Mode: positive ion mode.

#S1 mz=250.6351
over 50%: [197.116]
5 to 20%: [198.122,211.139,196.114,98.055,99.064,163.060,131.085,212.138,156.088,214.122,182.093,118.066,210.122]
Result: No confident match or formula. tR 4.9 min.

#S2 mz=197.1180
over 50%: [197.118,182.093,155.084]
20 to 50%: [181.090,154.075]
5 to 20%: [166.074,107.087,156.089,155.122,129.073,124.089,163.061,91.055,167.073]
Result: The ion is C11H17O3+. May be an in-source fragment. tR 5.7 min.

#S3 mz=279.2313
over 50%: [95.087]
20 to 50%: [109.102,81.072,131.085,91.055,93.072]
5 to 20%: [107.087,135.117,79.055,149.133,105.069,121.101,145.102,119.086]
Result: The ion is C18H31O2+. This scan alone may not settle the call. tR 6.5 min.

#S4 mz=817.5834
over 50%: [197.118 [C11H17O3+],409.161]
5 to 20%: [198.120,410.165,373.271,355.263 [C24H35O2+],183.101 [C10H15O3+],356.265,814.504]
up to 5%: [196.110,473.330,509.342,201.122,474.323]
Result: The ion is C48H81O10+. This scan alone may not settle the call. tR 5.2 min.
Ranked candidates for C24H40O5 [2M+H]+: cholic acid, CC(CCC(=O)O)C1CCC2C3C(O)CC4CC(O)CCC4(C)C3CC(O)C12C: 0.30; avicholic acid, CC(CCC(=O)O)C1C(O)CC2C3C(O)CC4CC(O)CCC4(C)C3CCC21C: 0.05; 1,3,12-Trihydroxycholan-24-oic acid, CC(CCC(=O)O)C1CCC2C3CCC4CC(O)CC(O)C4(C)C3CC(O)C12C: 0.04; Cygnocholic acid, CC(CCC(=O)O)C1CC(O)C2C3C(O)CC4CC(O)CCC4(C)C3CCC12C: 0.04; 6a,12a-Dihydroxylithocholic acid, CC(CCC(=O)O)C1CCC2C3CC(O)C4CC(O)CCC4(C)C3CC(O)C12C: 0.03; other: 0.54

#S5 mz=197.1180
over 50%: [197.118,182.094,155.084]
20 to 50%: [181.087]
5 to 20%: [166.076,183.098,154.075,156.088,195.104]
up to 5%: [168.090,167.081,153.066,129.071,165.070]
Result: Mass differences fit CH5N to 166.076. tR 6.6 min.

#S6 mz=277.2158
over 50%: [217.193,133.102 [C10H13+],105.071 [C8H9+]]
20 to 50%: [119.086 [C9H11+],91.055 [C7H7+],147.116 [C11H15+],95.086 [C7H11+],131.087,93.071 [C7H9+],121.101 [C9H13+],161.133 [C12H17+]]
5 to 20%: [145.101 [C11H13+],215.178,259.203]
Result: The ion is C18H29O2+. tR 5.6 min.

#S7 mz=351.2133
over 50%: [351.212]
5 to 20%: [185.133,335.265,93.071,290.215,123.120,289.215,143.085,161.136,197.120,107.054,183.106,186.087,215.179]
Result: Not annotated. tR 4.6 min.

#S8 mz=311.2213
over 50%: [151.111 [C10H15O+],177.128 [C12H17O+],117.069 [C9H9+],131.086 [C10H11+],133.101 [C10H13+],119.085 [C9H11+],251.198]
20 to 50%: [95.086 [C7H11+],93.072,161.097 [C11H13O+],121.100 [C9H13+],91.055 [C7H7+],105.071 [C8H9+],135.079]
Result: Best ion formula, uncertain: C18H31O4+. This scan alone may not settle the call. tR 5.8 min.
Ranked candidates for C18H30O4 [M+H]+: COC(=O)C=CC(C)=CCC(O)C(C)=CCCC(C)C(C)O: 0.11; other: 0.89

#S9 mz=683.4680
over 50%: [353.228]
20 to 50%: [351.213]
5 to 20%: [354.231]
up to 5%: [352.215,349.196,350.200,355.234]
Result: Best ion formula, uncertain: C36H68NaO10+. tR 4.7 min.

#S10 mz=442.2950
over 50%: [136.076 [C8H10NO+],165.054 [C9H9O3+]]
20 to 50%: [182.082 [C9H12NO3+]]
5 to 20%: [120.080 [C8H10N+],123.043 [C7H7O2+],119.051,147.041,261.218,107.086 [C8H11+],166.054,135.115,197.116,131.084,291.167]
Result: Likely the lipid FA 18:3 amide of tyrosine (C27H39NO4, [M+H]+). tR 6.1 min.

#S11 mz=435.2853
over 50%: [139.051 [C6H7N2O2+],400.321]
20 to 50%: [137.045 [C4H9O5+],339.268,435.285 [precursor],401.328]
5 to 20%: [321.256,147.117 [C11H15+],144.102 [C7H14NO2+],215.179 [C16H23+],121.040 [C6H5N2O+],133.098,229.157,295.244]
Result: Best ion formula, uncertain: C24H39N2O5+. This scan alone may not settle the call. tR 5.3 min.

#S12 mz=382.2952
over 50%: [196.169 [C12H22NO+]]
20 to 50%: [382.295 [precursor]]
5 to 20%: [197.172]
up to 5%: [168.173,277.210,295.222,380.276]
Result: Best ion formula, uncertain: C22H40NO4+. tR 5.1 min.

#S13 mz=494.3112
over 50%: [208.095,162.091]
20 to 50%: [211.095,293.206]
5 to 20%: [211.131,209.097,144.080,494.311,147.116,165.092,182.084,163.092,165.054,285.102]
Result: By mass alone: 165.092 C10H13O2+, 147.116 C11H15+, 144.080 C10H10N+. tR 4.9 min.

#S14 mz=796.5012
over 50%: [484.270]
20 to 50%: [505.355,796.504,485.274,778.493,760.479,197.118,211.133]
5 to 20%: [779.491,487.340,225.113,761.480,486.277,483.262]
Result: Mass differences fit H2O to 778.493, 2 H2O to 760.479. tR 6.1 min.

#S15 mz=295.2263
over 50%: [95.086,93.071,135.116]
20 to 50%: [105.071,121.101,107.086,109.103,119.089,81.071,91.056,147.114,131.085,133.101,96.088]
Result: The ion is C18H31O3+. tR 5.4 min.

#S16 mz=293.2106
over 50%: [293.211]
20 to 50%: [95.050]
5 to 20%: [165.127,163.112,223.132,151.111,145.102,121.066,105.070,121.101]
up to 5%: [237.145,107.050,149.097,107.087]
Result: The ion is C18H29O3+. tR 6.2 min.

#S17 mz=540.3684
over 50%: [166.087 [C9H12NO2+]]
20 to 50%: [504.348 [C33H46NO3+ (2 H2O lost)],120.080 [C8H10N+],339.269 [C24H35O+],321.256 [C24H33+]]
5 to 20%: [161.131,227.182,215.178 [C16H23+],340.272,297.226,248.130,211.135 [C15H17N+•],297.257 [C22H33+],133.100]
Result: [M+H]+ of C33H49NO5; probably Phe-DCA, CC(CCC(=O)NC(Cc1ccccc1)C(=O)O)C1CCC2C3CCC4CC(O)CCC4(C)C3CC(O)C12C or a near isomer. Likely class: Steroids and steroid derivatives. This scan alone may not settle the call. tR 6.3 min.
Ranked candidates for C33H49NO5 [M+H]+: Phe-DCA, CC(CCC(=O)NC(Cc1ccccc1)C(=O)O)C1CCC2C3CCC4CC(O)CCC4(C)C3CC(O)C12C: 0.33; Phenylalanine conjugated chenodeoxycholic acid, CC(CCC(=O)NC(Cc1ccccc1)C(=O)O)C1CCC2C3C(O)CC4CC(O)CCC4(C)C3CCC12C: 0.08; other: 0.59

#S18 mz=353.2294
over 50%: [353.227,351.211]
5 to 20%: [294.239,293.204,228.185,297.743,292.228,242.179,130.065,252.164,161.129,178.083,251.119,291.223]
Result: By mass alone: 130.065 C9H8N+. tR 4.9 min.

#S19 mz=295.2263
over 50%: [151.111 [C10H15O+]]
20 to 50%: [179.144 [C12H19O+],91.055,93.071,107.085 [C8H11+],119.086 [C9H11+],121.100 [C9H13+],277.216 [C18H29O2+ (H2O lost)],95.086 [C7H11+],109.101 [C8H13+],105.072,133.100,135.116 [C10H15+]]
5 to 20%: [147.120]
Result: Likely formula C18H30O3 ([M+H]+, ion C18H31O3+). This scan alone may not settle the call. tR 6.6 min.

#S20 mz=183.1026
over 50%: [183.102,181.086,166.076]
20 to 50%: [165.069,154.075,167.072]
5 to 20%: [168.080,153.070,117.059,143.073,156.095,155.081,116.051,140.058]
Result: Mass differences fit NH3 to 166.076. tR 5.3 min.

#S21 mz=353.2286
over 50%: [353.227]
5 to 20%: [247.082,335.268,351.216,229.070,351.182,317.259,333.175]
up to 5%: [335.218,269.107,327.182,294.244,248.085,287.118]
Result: Mass differences fit H2O to 335.218. tR 4.7 min.

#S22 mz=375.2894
over 50%: [119.049 [C8H7O+]]
5 to 20%: [149.126,197.077,373.228,107.088,121.104,169.098,358.274,108.090,243.170,327.184,177.089,355.258,135.117 [C10H15+]]
Result: Best ion formula, uncertain: C24H39O3+. tR 6.0 min.

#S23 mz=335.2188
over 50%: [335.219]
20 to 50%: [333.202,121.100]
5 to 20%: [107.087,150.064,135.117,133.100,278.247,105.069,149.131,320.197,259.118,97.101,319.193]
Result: Best ion formula, uncertain: C18H32NaO4+. tR 5.4 min.

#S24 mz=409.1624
over 50%: [409.161 [precursor]]
5 to 20%: [197.118 [C11H17O3+]]
up to 5%: [196.113,289.099,198.122,353.252,105.072,223.138,328.233,391.328,355.259,146.101,120.083,200.152]
Result: Best ion formula, uncertain: C22H26NaO6+. This scan alone may not settle the call. tR 5.3 min.

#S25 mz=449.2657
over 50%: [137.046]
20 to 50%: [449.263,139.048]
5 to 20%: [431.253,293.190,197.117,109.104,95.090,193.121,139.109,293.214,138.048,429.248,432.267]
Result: By mass alone: 137.046 C5H5N4O+. tR 5.0 min.

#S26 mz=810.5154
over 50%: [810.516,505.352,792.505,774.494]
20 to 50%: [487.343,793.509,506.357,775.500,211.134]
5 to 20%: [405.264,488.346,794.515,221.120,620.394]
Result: Mass differences fit H2O to 792.505, 2 H2O to 774.494. tR 6.6 min.

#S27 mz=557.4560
over 50%: [557.456 [precursor]]
5 to 20%: [521.435 [C36H57O2+ (2 H2O lost)],161.132 [C12H17+],539.445 [C36H59O3+ (H2O lost)],175.148 [C13H19+],317.247 [C21H33O2+],201.163 [C15H21+],119.085 [C9H11+],331.263 [C22H35O2+],145.101 [C11H13+],187.147 [C14H19+],522.439,131.086 [C10H11+],105.070 [C8H9+]]
Result: Best ion formula, uncertain: C36H61O4+. tR 6.5 min.

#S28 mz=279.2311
over 50%: [95.087 [C7H11+]]
20 to 50%: [109.101 [C8H13+],81.072,131.086 [C10H11+],107.086 [C8H11+],93.071,121.102 [C9H13+]]
5 to 20%: [135.117 [C10H15+],91.056,105.070 [C8H9+],173.131,145.099,149.132 [C11H17+],96.090]
Result: The ion is C18H31O2+. This scan alone may not settle the call. tR 6.5 min.

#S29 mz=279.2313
over 50%: [95.086 [C7H11+],109.101 [C8H13+]]
20 to 50%: [93.072,131.085 [C10H11+],105.070 [C8H9+]]
5 to 20%: [107.085 [C8H11+],91.056,121.100,135.116 [C10H15+],96.090,117.067,119.088,149.130,163.146]
Result: The ion is C18H31O2+. This scan alone may not settle the call. tR 6.2 min.

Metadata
Species: Mus musculus
MS platform: impact
Study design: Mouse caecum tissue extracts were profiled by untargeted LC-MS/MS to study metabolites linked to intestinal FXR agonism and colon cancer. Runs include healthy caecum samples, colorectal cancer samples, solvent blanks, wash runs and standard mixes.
Extract: methanol-water (1:1)
Material: caecum tissue
Health: healthy
Method: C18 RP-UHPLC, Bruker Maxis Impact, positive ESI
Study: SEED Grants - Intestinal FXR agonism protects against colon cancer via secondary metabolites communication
